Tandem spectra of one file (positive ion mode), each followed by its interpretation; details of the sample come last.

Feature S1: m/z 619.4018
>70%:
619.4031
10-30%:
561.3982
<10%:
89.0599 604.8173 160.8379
Tentatively CCCCCCCCCCCCOCCOCCOCCOCCOCCOCCOCCOCCOCC(=O)O or a related isomer (C30H60O11, [M+Na]+). This ion alone may not settle the call. (p = 0.68). RT = 419 s

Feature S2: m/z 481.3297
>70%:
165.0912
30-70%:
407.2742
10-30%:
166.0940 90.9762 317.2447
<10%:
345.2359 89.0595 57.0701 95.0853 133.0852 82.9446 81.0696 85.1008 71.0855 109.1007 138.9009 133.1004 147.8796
Low-mass fragments fit 109.1007 C8H13+, 95.0853 C7H11+, 89.0595 C4H9O2+, 85.1008 C6H13+, 81.0696 C6H9+, 71.0855 C5H11+, 57.0701 C4H9+. Formula: undetermined. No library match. RT = 429 s

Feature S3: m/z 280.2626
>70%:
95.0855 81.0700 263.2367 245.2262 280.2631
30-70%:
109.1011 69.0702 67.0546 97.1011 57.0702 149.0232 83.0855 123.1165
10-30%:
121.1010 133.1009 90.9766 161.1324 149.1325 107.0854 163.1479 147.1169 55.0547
Losses from the precursor: NH3 to 263.2367, H2O + NH3 to 245.2262. A weak lead: FA 18:2 amide, C18H33NO, [M+H]+. (p = 0.65). RT = 434 s

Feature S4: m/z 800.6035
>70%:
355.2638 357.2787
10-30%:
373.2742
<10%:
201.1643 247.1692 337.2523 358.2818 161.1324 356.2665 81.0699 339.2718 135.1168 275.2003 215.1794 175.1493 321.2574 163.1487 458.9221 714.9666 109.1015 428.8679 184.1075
Tentatively CC(CCC(=O)O)C1CCC2C3C(O)CC4CC(OC(=O)CCC(C)C5CCC6C7C(O)CC8CC(O)CCC8(C)C7CC(O)C56C)CCC4(C)C3CCC12C or a related isomer (C48H78O8, [M+NH4]+). (p = 0.51). RT = 438 s.
Candidates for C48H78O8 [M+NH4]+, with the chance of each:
  CC(CCC(=O)O)C1CCC2C3C(O)CC4CC(OC(=O)CCC(C)C5CCC6C7C(O)CC8CC(O)CCC8(C)C7CC(O)C56C)CCC4(C)C3CCC12C: 20%
  CC(CCC(=O)OC1CCC2(C)C(C1)CC(O)C1C2CC(O)C2(C)C(C(C)CCC(=O)O)CCC12)C1CCC2C3C(O)CC4CC(O)CCC4(C)C3CCC12C: 11%
  CC(CCC(=O)OC1CCC2(C)C(C1)CC(O)C1C2CC(O)C2(C)C(C(C)CCC(=O)O)CCC12)C1CCC2C3CCC4CC(O)CCC4(C)C3CC(O)C12C: 5%
  other: 64%

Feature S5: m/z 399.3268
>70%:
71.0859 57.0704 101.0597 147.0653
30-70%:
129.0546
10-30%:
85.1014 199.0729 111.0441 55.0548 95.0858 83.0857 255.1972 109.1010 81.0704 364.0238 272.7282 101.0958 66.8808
Best ion formula, uncertain: C27H43O2+. This scan alone may not settle the call. (p = 0.59). RT = 442 s.
Candidates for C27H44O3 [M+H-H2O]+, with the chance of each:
  3-Epicabraleahydroxylactone, CC1(C2CCC3(C)C2CCC2C4(C)CCC(O)C(C)(C)C4CCC23C)CCC(=O)O1: 10%
  other: 90%

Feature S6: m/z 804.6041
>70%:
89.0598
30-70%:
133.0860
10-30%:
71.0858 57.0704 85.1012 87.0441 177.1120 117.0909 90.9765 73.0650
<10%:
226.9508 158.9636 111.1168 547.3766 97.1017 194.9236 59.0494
Tentatively CCCCCCCCCCCCCCOCCOCCOCCOCCOCCOCCOCCOCCOCCOCCOCCOCCOCCO or a related isomer (C40H82O14, [M+NH4]+). Likely class: Organooxygen compounds. (p = 0.50). RT = 455 s.
Candidates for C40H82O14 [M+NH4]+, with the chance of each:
  CCCCCCCCCCCCCCOCCOCCOCCOCCOCCOCCOCCOCCOCCOCCOCCOCCOCCO: 50%
  other: 50%

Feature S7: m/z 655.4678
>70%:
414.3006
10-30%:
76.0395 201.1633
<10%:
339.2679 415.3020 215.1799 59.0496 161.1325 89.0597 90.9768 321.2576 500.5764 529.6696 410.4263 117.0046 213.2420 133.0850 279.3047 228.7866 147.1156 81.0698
Best ion formula, uncertain: C39H63N2O6+. (p = 0.60). RT = 474 s

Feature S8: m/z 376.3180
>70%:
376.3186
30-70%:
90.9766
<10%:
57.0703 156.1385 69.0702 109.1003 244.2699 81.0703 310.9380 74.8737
Low-mass fragments fit 156.1385 C9H18NO+, 81.0703 C6H9+, 69.0702 C5H9+, 57.0703 C4H9+. Formula: undetermined. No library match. RT = 474 s

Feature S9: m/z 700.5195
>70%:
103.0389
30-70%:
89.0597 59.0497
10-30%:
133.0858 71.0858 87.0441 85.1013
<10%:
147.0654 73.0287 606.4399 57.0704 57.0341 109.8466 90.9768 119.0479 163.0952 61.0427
Tentatively CCCCCCCCCCCCCCCOCCOCCOCCOCCOCCOCCOCCOCCOCCOCC(=O)O or a related isomer (C35H70O12, [M+NH4]+). Likely class: Carboxylic acids and derivatives. (p = 0.62). RT = 478 s.
Candidates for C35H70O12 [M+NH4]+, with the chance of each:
  CCCCCCCCCCCCCCCOCCOCCOCCOCCOCCOCCOCCOCCOCCOCC(=O)O: 62%
  other: 38%

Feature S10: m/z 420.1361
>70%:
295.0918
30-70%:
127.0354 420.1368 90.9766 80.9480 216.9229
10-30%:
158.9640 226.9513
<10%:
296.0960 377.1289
[M+H]+ of C20H19F2N3O5: Dolutegravir, CC1CCOC2Cn3cc(C(=O)NCc4ccc(F)cc4F)c(=O)c(O)c3C(=O)N12, or an isomer much like it. RT = 487 s

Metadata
Organism or sample type: Homo sapiens
Instrument: Q Exactive
Study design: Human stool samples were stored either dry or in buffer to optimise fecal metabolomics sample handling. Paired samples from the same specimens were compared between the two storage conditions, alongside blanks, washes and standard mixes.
Sample: method: C18 RP UHPLC positive, Q Exactive; treatment: stored dry (no buffer); material: stool
Title: Neurogerm Core buffer-stored samples.
